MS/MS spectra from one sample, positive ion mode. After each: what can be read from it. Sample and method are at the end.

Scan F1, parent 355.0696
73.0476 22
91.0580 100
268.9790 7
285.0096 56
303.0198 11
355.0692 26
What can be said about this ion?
Likely siloxane background ion. RT 2.5 min.

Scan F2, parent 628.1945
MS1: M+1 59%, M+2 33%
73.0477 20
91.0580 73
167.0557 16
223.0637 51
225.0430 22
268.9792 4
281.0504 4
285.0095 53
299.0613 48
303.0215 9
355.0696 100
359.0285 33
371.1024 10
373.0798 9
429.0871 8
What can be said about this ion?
Likely siloxane background ion. RT 2.5 min.

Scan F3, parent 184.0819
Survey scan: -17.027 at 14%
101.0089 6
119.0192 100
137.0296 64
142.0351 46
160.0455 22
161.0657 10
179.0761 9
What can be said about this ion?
Likely magnesium adduct ion: MgC7H14NO3+. RT 2.5 min.

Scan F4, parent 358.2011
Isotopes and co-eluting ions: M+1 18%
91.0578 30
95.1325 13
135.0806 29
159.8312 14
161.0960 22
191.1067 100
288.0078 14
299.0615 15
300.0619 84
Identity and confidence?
Likely Bisphenol A diglycidyl ether, CC(C)(c1ccc(OCC2CO2)cc1)c1ccc(OCC2CO2)cc1 (C21H24O4, [M+NH4]+). Much of the strong signal is not assigned to this ion. RT 2.5 min.

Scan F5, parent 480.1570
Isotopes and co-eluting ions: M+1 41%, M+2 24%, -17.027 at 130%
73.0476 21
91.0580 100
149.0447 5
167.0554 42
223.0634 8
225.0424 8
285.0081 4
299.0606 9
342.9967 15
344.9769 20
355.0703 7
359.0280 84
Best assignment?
Likely siloxane background ion. RT 2.5 min.

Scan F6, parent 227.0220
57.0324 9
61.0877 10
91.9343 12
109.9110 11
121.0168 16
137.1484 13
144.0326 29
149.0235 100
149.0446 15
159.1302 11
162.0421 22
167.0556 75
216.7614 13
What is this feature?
Likely siloxane background ion. The spectrum may be mixed. RT 2.6 min.

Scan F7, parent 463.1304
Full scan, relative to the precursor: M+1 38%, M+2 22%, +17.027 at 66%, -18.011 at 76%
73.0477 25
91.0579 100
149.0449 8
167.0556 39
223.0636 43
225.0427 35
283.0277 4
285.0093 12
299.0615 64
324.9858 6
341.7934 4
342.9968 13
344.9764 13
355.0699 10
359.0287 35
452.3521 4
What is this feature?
Best ion formula, uncertain: C23H22F3N2O3S+. RT 2.5 min.
Peak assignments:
91.0579: C4H11S+
285.0093: C12H6F3NO2S+•
355.0699: C19H10F3N2O2+
359.0287: C17H9F2N2O3S+

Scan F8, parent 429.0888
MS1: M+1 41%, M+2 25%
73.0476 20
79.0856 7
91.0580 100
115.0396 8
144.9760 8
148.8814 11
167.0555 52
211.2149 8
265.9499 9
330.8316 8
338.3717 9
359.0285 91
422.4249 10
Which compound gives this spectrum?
Likely siloxane background ion. RT 2.5 min.

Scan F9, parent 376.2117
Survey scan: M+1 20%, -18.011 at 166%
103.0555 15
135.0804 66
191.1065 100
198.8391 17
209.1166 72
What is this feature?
Likely Bisphenol A (2,3-dihydroxypropyl) glycidyl ether, CC(C)(c1ccc(OCC(O)CO)cc1)c1ccc(OCC2CO2)cc1 (C21H26O5, [M+NH4]+). RT 2.5 min.
Possible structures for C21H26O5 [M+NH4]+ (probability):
Bisphenol A (2,3-dihydroxypropyl) glycidyl ether, CC(C)(c1ccc(OCC(O)CO)cc1)c1ccc(OCC2CO2)cc1, p=81%
COC(O)COc1ccc(C(C)(C)c2ccc(OCC3CO3)cc2)cc1, p=11%
not listed, p=8%
Peak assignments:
103.0555: C8H7+
135.0804: C9H11O+
191.1065: C12H15O2+ (*C(C)(C)c1ccc(OCC2CO2)cc1)
209.1166: C12H17O3+ (*C(C)(C)c1ccc(OCC(O)CO)cc1)

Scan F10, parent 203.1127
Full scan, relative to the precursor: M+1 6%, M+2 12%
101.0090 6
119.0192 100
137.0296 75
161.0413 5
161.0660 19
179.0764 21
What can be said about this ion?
Likely magnesium adduct ion: MgC8H19O4+. RT 2.5 min.

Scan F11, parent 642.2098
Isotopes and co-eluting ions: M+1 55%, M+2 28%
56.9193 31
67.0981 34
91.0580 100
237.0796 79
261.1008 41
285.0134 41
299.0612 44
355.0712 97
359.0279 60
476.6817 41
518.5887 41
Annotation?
Likely siloxane background ion. RT 2.5 min.

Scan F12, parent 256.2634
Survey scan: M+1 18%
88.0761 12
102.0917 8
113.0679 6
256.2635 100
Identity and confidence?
Tentatively Palmitamide, CCCCCCCCCCCCCCCC(N)=O or a related isomer (C16H33NO, [M+H]+). RT 2.5 min.
Possible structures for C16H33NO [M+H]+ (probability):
Palmitamide, CCCCCCCCCCCCCCCC(N)=O, p=36%
N-(12-methyltridecyl)acetamide, CC(=O)NCCCCCCCCCCCC(C)C, p=4%
4-Dodecylmorpholine, CCCCCCCCCCCCN1CCOCC1, p=3%
not listed, p=57%
Peak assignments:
88.0761: C4H10NO+
102.0917: C5H12NO+
256.2635: precursor

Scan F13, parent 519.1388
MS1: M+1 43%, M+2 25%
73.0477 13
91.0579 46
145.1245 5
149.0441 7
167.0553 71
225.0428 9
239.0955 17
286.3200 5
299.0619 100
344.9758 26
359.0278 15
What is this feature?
Likely siloxane background ion. RT 2.6 min.

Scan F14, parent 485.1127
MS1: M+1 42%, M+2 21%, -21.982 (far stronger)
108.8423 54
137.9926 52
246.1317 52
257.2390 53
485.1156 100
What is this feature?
Best ion formula, uncertain: C23H21F3N2NaO3S+. This ion alone may not settle the call. RT 2.5 min.

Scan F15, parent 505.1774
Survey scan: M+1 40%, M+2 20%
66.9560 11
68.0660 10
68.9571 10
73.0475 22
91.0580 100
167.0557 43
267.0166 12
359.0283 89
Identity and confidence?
Likely siloxane background ion. RT 2.6 min.

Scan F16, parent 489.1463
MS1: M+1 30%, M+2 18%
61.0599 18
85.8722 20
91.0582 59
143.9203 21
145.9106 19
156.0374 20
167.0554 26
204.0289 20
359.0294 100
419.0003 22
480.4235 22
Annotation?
Likely siloxane background ion. RT 2.5 min.

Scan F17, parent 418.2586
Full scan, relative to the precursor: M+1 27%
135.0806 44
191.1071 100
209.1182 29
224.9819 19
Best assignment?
Best ion formula, uncertain: C24H36NO5+. RT 2.5 min.
Possible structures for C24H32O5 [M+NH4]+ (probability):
CC(C)OCC(O)COc1ccc(C(C)(C)c2ccc(OCC3CO3)cc2)cc1 (in silico), p=14%
not listed, p=86%
Peak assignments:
135.0806: C9H11O+
191.1071: C12H15O2+
209.1182: C12H17O3+

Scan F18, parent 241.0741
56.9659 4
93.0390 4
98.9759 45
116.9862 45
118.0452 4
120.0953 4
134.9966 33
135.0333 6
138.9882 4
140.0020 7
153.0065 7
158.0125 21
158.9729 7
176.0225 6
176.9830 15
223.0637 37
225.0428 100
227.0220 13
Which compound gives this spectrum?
Likely siloxane background ion. The spectrum may be mixed. RT 2.5 min.

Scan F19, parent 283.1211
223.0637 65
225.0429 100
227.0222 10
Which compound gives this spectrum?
Likely siloxane background ion. RT 2.5 min.

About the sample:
Organism: Homo sapiens
Instrument: Thermo Scientific Q Exactive Orbitrap
Sample metadata: treatment: intracerebroventricular transplantation of allogeneic neural stem cells; clinical group: secondary progressive multiple sclerosis; method: lipidomics positive mode; time: run-in end (before transplantation); material: cerebrospinal fluid; time group: REND
Study: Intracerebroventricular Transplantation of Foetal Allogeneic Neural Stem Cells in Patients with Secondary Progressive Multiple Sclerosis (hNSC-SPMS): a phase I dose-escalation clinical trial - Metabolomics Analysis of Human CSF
